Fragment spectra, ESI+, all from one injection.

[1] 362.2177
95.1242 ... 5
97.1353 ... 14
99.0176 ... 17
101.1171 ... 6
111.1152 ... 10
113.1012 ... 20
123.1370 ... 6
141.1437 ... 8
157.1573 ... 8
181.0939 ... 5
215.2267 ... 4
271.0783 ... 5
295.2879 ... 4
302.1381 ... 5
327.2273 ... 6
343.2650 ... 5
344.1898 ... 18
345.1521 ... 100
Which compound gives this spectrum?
Composition C17H32NO7+; not identified further. This scan alone may not settle the call. Some main peaks are unassigned, so the spectrum may be mixed. Retention 207 s.

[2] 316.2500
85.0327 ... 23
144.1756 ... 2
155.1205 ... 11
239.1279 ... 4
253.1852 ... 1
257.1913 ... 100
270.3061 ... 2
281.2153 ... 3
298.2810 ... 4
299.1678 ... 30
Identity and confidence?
Best ion formula, uncertain: C17H34NO4+. This scan alone may not settle the call. Some main peaks are unassigned, so the spectrum may be mixed. Retention 208 s.

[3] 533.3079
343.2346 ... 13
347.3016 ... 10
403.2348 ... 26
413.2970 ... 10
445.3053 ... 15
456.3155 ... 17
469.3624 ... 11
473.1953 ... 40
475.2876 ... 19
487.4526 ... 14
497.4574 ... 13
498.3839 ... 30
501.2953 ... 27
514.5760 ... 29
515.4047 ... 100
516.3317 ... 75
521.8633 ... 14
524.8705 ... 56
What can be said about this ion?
Best ion formula, uncertain: C30H45O8+. This scan alone may not settle the call. Some main peaks are unassigned, so the spectrum may be mixed. Retention 210 s.

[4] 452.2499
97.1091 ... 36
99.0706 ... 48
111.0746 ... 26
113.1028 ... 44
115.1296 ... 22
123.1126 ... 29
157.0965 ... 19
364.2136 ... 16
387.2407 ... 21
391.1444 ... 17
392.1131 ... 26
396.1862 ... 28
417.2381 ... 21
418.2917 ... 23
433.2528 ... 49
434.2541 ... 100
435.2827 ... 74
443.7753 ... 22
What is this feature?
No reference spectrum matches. No formula scored well. Mass differences fit C4H8 to 396.1862. Retention 212 s.

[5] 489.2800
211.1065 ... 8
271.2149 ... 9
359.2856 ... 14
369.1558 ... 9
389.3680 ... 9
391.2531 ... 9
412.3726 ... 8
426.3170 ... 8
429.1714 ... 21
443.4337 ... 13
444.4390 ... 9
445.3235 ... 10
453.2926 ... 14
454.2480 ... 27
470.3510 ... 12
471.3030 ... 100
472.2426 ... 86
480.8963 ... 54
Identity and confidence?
Best ion formula, uncertain: C26H42NaO7+. This scan alone may not settle the call. Some main peaks are unassigned, so the spectrum may be mixed. Retention 214 s.

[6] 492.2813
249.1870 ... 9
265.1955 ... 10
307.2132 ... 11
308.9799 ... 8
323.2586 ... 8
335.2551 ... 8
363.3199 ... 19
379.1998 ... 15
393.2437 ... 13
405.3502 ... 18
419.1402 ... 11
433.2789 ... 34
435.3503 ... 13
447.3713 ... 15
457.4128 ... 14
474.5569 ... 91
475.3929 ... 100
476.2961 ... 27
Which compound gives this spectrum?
Best ion formula, uncertain: C23H42NO10+. This scan alone may not settle the call. Some main peaks are unassigned, so the spectrum may be mixed. Retention 217 s.

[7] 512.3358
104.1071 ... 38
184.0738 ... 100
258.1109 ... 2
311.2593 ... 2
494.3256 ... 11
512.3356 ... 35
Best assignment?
Peaks explained: 184.0738 C5H15NO4P+, 104.1071 C5H14NO+. Tentatively the lipid LPC 16:0;O (C24H50NO8P, [M+H]+). Retention 219 s.

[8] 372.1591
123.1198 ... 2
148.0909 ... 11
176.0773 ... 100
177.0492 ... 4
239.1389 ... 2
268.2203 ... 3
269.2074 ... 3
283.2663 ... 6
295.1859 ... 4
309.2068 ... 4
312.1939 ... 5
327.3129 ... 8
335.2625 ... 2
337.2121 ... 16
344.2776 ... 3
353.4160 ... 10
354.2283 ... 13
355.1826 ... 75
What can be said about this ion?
Best ion formula, uncertain: C19H23ClN5O+. Retention 226 s.

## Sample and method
MS platform: LTQ Velos ETD
Study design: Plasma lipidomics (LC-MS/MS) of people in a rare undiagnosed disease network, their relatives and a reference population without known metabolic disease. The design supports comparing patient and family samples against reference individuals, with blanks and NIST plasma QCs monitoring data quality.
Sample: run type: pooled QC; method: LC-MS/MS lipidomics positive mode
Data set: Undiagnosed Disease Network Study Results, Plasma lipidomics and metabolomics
